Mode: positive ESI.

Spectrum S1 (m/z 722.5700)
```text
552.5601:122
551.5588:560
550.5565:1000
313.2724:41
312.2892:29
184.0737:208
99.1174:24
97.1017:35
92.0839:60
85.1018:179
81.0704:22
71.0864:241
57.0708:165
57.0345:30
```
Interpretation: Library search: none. No formula scored well. By mass alone: 85.1018 C6H13+, 71.0864 C5H11+, 57.0708 C4H9+. Retention time: 15.7 min.

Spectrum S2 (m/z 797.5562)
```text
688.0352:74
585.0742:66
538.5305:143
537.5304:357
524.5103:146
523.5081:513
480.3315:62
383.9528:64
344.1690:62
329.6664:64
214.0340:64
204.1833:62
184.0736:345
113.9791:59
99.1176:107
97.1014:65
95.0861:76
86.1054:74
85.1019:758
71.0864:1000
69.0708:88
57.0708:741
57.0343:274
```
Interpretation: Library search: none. No formula scored well. By mass alone: 99.1176 C7H15+, 97.1014 C7H13+, 95.0861 C7H11+, 85.1019 C6H13+, 71.0864 C5H11+, 69.0708 C5H9+, 57.0708 C4H9+, 57.0343 C3H5O+. Retention time: 15.6 min.

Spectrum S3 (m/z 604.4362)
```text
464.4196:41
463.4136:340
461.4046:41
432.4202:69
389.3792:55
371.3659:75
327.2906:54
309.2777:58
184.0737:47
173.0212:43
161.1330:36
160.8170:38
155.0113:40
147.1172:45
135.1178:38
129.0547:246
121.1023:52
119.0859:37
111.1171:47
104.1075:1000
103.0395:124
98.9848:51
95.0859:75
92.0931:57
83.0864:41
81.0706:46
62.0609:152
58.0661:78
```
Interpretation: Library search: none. No formula scored well. By mass alone: 121.1023 C9H13+, 104.1075 C5H14NO+, 103.0395 C4H7O3+, 95.0859 C7H11+, 62.0609 C2H8NO+. Possible markers: 104.1075 (choline). Retention time: 15.6 min.

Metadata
Organism: Theonella swinhoei
MS platform: Q Exactive
Preparation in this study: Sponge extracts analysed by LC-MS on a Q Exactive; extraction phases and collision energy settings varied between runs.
This injection: extract: 2-phase extraction
Title: Theonella swinhoei (white chemotype)
Repository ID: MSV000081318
